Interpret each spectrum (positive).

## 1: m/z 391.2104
OTHER PEAKS: [105.074	107.092	135.081 [C9H11O+]	139.003	149.024 [C8H5O3+]	177.987	178.093	202.157	208.099	209.112	224.085	228.117	253.134	284.159	295.197	311.162	312.164	331.199	357.160	373.229	381.245	389.194	391.205 [precursor]]
MAIN PEAKS: [177.087 [C9H14NaO2+]	207.098 [C10H16NaO3+]	283.150 [C13H24NaO5+]	359.207]
Annotation: Best ion formula, uncertain: C20H32NaO6+. Estimated probability 0.58. Observed at 4.0 min.

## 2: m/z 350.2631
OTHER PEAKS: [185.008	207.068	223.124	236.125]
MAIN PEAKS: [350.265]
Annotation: Best ion formula, uncertain: C19H37NNaO3+. This ion alone may not settle the call. Observed at 6.9 min.

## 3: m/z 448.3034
OTHER PEAKS: [119.085 [C9H11+]	133.099	147.115 [C11H15+]	158.077	159.119 [C12H15+]	171.116 [C13H15+]	177.089	189.124	199.146 [C15H19+]	201.167	209.130	211.143	213.166 [C16H21+]	215.180 [C16H23+]	223.142	283.155 [C15H23O5+]	293.223	295.260	304.196	319.243 [C24H31+]	338.252 [C23H32NO+]	359.198	431.302	448.304 [precursor]]
MAIN PEAKS: [337.254 [C24H33O+]	412.283 [C26H38NO3+]	413.290	430.294 [C26H40NO4+]]
Annotation: Tentatively glycocholic acid, CC(CCC(=O)NCC(=O)O)C1CCC2C3C(O)CC4CC(O)CCC4(C)C3CC(O)C12C (C26H43NO6, [M+H-H2O]+). Likely class: Steroids and steroid derivatives. Estimated probability 0.60. Observed at 4.2 min.
Structure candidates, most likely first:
glycocholic acid, CC(CCC(=O)NCC(=O)O)C1CCC2C3C(O)CC4CC(O)CCC4(C)C3CC(O)C12C as [M+H-H2O]+ (60%)
7-oxo-glycolithocholate, CC(CCC(=O)NCC(=O)O)C1CCC2C3C(=O)CC4CC(O)CCC4(C)C3CCC12C as [M+H]+ (7%)
none of these (33%)

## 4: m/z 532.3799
OTHER PEAKS: [121.065 [C8H9O+]	133.087	147.079	165.088	167.109	168.102 [C9H14NO2+]	177.111	186.116	209.117 [C12H17O3+]	213.159	233.190 [C16H25O+]	277.212	282.185 [C19H24NO+]	283.199	395.258	404.227 [C19H34NO8+]	442.941	472.318	472.815	508.348	516.358	517.364	528.853	529.362	529.856]
MAIN PEAKS: [403.233 [C20H35O8+]	515.356 [C28H51O8+]	532.382 [precursor]]
Annotation: Best ion formula, uncertain: C28H54NO8+. A better scan would help confirm this. Estimated probability 0.80. Observed at 6.9 min.

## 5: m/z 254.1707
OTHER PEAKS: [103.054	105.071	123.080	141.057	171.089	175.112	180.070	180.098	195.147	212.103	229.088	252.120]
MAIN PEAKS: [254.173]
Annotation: Best ion formula, uncertain: C12H25NNaO3+. This ion alone may not settle the call. Observed at 3.9 min.

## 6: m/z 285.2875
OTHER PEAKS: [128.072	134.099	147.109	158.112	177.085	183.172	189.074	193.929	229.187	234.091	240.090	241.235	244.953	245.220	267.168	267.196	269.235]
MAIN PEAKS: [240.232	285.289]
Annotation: Composition C17H37N2O+; not identified further. A better scan would help confirm this. Observed at 4.5 min.

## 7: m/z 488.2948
OTHER PEAKS: [122.045 [C3H8NO4+]	123.079	133.088	163.074	165.089 [C8H14NaO2+]	191.091 [C8H15O5+]	211.151	260.121	320.251	324.156	329.210	353.179	361.051	377.144	412.289 [C26H38NO3+]	413.261	443.240 [C24H36NaO6+]	467.314	470.287 [C26H41NNaO5+]	471.292	485.791	486.279]
MAIN PEAKS: [488.298 [precursor]]
Annotation: Best ion formula, uncertain: C26H43NNaO6+. A better scan would help confirm this. Estimated probability 0.86. Observed at 4.0 min.

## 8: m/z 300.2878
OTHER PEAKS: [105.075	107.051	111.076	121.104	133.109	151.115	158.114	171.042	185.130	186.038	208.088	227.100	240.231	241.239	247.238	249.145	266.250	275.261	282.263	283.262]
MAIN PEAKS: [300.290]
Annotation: Best ion formula, uncertain: C18H38NO2+. Observed at 4.5 min.

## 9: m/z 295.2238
OTHER PEAKS: [109.101 [C8H13+]	112.080	115.050	119.087 [C9H11+]	135.117 [C10H15+]	136.120	137.098	149.131 [C11H17+]	151.109	153.125	161.092	161.132 [C12H17+]	163.114	163.151	164.115	167.111	177.127 [C12H17O+]	180.149	195.143	221.159	257.250	259.208 [C18H27O+]	278.219	293.137	293.173	295.221]
MAIN PEAKS: [179.142 [C12H19O+]	277.216 [C18H29O2+]]
Annotation: Ion C18H31O3+, likely [M+H]+ of C18H30O3; structure open. Estimated probability 0.82. Observed at 7.1 min.

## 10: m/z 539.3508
OTHER PEAKS: [143.087 [C11H11+]	149.095	155.069	156.071	185.130	186.121	193.083 [C9H14NaO3+]	211.088	213.165 [C16H21+]	244.133	303.150	323.145 [C15H24NaO6+]	326.164	327.166	385.743	390.154	398.264	498.500	507.499	537.336	537.405]
MAIN PEAKS: [325.162 [C15H26NaO6+]	539.355 [precursor]]
Annotation: Best ion formula, uncertain: C28H52NaO8+. Estimated probability 0.66. Observed at 6.2 min.

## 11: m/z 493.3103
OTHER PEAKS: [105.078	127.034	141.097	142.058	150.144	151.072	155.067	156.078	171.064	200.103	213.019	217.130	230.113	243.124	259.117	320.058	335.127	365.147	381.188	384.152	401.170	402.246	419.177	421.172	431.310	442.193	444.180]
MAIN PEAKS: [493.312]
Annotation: Best ion formula, uncertain: C26H46NaO7+. This ion alone may not settle the call. Observed at 6.9 min.

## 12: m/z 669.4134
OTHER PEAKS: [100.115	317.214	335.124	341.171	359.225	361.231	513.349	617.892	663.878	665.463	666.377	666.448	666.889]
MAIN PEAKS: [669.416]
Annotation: Best ion formula, uncertain: C34H62NaO11+. This ion alone may not settle the call. Observed at 6.8 min.

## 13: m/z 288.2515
OTHER PEAKS: [88.077	107.087	109.099	119.089	151.003	151.965	173.088	175.058	183.177	213.159	226.217 [C14H28NO+]	228.201	229.206	271.251]
MAIN PEAKS: [106.086 [C4H12NO2+]	227.200 [C14H27O2+]	270.243 [C16H32NO2+]	288.253 [precursor]]
Annotation: [M+H]+ of C16H33NO3; probably Lauryl diethanolamide, CCCCCCCCCCCC(=O)N(CCO)CCO or a near isomer. Estimated probability 0.83. Observed at 5.1 min.
Structure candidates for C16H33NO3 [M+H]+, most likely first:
Lauryl diethanolamide, CCCCCCCCCCCC(=O)N(CCO)CCO (83%)
none of these (17%)

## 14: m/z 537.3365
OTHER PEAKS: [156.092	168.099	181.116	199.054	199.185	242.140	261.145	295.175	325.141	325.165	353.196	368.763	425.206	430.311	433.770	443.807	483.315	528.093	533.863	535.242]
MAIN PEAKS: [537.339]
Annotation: Best ion formula, uncertain: C28H50NaO8+. A better scan would help confirm this. Observed at 6.7 min.

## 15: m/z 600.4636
OTHER PEAKS: [133.086 [C6H13O3+]	168.102 [C9H14NO2+]	177.112 [C8H17O4+]	178.113	244.132 [C15H18NO2+]	265.158 [C19H21O+]	309.192 [C14H29O7+]	327.201 [C14H31O8+]	357.235	371.223	397.245	412.274	417.253	418.273	554.279	565.258	565.862	583.440 [C30H63O10+]	584.340	584.429	585.438	596.388	597.383	598.294	598.384]
MAIN PEAKS: [415.251 [C18H39O10+]	416.261	600.466 [precursor]]
Annotation: [M+NH4]+ of C30H62O10; a weak lead is Polidocanol, CCCCCCCCCCCCOCCOCCOCCOCCOCCOCCOCCOCCOCCO or something close to it. Estimated probability 0.58. Observed at 7.8 min.
Structure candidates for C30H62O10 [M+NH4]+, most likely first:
Polidocanol, CCCCCCCCCCCCOCCOCCOCCOCCOCCOCCOCCOCCOCCO (58%)
none of these (42%)

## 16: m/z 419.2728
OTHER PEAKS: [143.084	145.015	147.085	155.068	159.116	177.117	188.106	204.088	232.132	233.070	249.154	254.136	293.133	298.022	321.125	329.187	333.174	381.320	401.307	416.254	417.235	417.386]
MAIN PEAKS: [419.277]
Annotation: Best ion formula, uncertain: C23H40NaO5+. This ion alone may not settle the call. Observed at 7.6 min.

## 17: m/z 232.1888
OTHER PEAKS: [113.964	198.140	214.179 [C12H24NO2+]]
MAIN PEAKS: [106.086 [C4H12NO2+]	171.139 [C10H19O2+]	232.188 [precursor]]
Annotation: Best ion formula, uncertain: C12H26NO3+. Estimated probability 0.89. Observed at 3.9 min.
Structure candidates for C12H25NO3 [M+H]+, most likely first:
N,N-bis(2-hydroxyethyl)octanamide, CCCCCCCC(=O)N(CCO)CCO (26%)
none of these (74%)

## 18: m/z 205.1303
OTHER PEAKS: [138.130	161.061	174.025	179.126	193.099	196.129	197.132]
MAIN PEAKS: [178.120 [C9H17NNaO+]	205.131 [precursor]]
Annotation: Best ion formula, uncertain: C10H18N2NaO+. Estimated probability 0.84. Observed at 3.7 min.

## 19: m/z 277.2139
OTHER PEAKS: [93.072 [C7H9+]	105.068 [C8H9+]	107.084 [C8H11+]	119.085 [C9H11+]	121.109	133.100 [C10H13+]	135.117 [C10H15+]	146.102	149.020	149.129	157.099	163.113 [C11H15O+]	163.148 [C12H19+]	167.112	171.117	175.144	181.124 [C11H17O2+]	195.137 [C12H19O2+]	207.141	217.196 [C16H25+]	221.156 [C14H21O2+]	222.158	235.167 [C15H23O2+]	241.197 [C18H25+]	254.063	259.205 [C18H27O+]	275.195]
MAIN PEAKS: [277.217 [precursor]]
Annotation: Ion C18H29O2+, likely [M+H]+ of C18H28O2; structure open. Estimated probability 0.82. Observed at 8.2 min.

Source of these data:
Organism or sample type: Cyanobacteria
Mass spectrometer: maXis
Preparation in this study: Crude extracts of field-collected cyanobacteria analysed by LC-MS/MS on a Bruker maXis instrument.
Run details: method: maXis LC-MS/MS; material: field-collected marine cyanobacteria crude extract
Title: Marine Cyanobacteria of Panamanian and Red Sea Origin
